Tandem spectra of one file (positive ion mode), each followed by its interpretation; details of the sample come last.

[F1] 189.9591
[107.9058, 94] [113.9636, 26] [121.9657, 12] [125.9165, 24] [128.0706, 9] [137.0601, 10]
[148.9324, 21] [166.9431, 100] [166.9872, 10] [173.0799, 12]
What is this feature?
Reads as inorganic or metal-containing ion. Observed at 1.3 min.

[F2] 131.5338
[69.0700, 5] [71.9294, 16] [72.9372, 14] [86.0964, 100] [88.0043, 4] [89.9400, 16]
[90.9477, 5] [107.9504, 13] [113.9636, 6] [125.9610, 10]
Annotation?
No annotation. Observed at 2.8 min.

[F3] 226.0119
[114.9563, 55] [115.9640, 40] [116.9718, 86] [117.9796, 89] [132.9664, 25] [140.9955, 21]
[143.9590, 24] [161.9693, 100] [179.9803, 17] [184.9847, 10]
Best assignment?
Reads as inorganic or metal-containing ion. Observed at 5.0 min.

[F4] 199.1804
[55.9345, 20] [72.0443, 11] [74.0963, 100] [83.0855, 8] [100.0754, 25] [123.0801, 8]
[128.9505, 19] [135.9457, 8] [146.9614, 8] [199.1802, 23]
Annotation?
Ion C11H23N2O+, likely [M+H]+ of C11H22N2O; structure open. This scan alone may not settle the call. Observed at 5.4 min.
Structure candidates for C11H22N2O [M+H]+, most likely first: 3-cyclohexyl-1,1-diethylurea, CCN(CC)C(=O)NC1CCCCC1, p=0.29 | something else, p=0.71
Peaks: 199.1802 = precursor | 100.0754 = C5H10NO+ (loss of C6H13N) | 83.0855 = C6H11+ | 74.0963 = C4H12N+ | 72.0443 = C3H6NO+

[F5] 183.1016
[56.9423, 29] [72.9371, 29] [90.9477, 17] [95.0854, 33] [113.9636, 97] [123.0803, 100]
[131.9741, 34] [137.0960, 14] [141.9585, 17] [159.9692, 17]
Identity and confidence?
Reads as inorganic or metal-containing ion. This scan alone may not settle the call. Observed at 5.5 min.

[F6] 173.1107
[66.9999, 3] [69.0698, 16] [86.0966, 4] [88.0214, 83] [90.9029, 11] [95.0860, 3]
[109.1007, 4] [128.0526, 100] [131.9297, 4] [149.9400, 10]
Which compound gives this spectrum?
[M+H]+ of C8H16N2S, probably N,N-dimethylpiperidine-1-carbothioamide, CN(C)C(=S)N1CCCCC1. Observed at 5.6 min.
Structure candidates for C8H16N2S [M+H]+, most likely first: N,N-dimethylpiperidine-1-carbothioamide, CN(C)C(=S)N1CCCCC1, p=0.72 | something else, p=0.28
Peaks: 128.0526 = C6H10NS+ (loss of C2H7N) | 109.1007 = C8H13+ (loss of H4N2S) | 88.0214 = C3H6NS+ (loss of C5H11N) | 69.0698 = C5H9+

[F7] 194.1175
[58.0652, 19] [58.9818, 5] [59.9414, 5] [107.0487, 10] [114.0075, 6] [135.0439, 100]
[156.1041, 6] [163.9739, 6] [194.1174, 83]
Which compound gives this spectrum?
[M]+ of C11H16NO2; a weak lead is (4-carboxyphenyl)methyl-trimethylazanium, C[N+](C)(C)Cc1ccc(C(=O)O)cc1 or something close to it. Observed at 5.9 min.
Structure candidates for C11H16NO2 [M]+, most likely first: (4-carboxyphenyl)methyl-trimethylazanium, C[N+](C)(C)Cc1ccc(C(=O)O)cc1, p=0.34 | (3-carboxyphenyl)methyl-trimethylazanium, C[N+](C)(C)Cc1cccc(C(=O)O)c1, p=0.06 | something else, p=0.60
Peaks: 194.1174 = precursor | 135.0439 = C8H7O2+ (loss of C3H9N) | 107.0487 = C7H7O+ (loss of C4H9NO) | 58.0652 = C3H8N+

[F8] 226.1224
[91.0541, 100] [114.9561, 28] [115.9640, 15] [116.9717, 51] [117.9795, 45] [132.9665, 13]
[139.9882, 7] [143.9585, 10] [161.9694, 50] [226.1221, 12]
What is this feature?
Composition C15H16NO+; not identified further. Some main peaks are unassigned, so the spectrum may be mixed. Observed at 6.4 min.

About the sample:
Mass spectrometer: Q Exactive
Sample: run type: blank
Title: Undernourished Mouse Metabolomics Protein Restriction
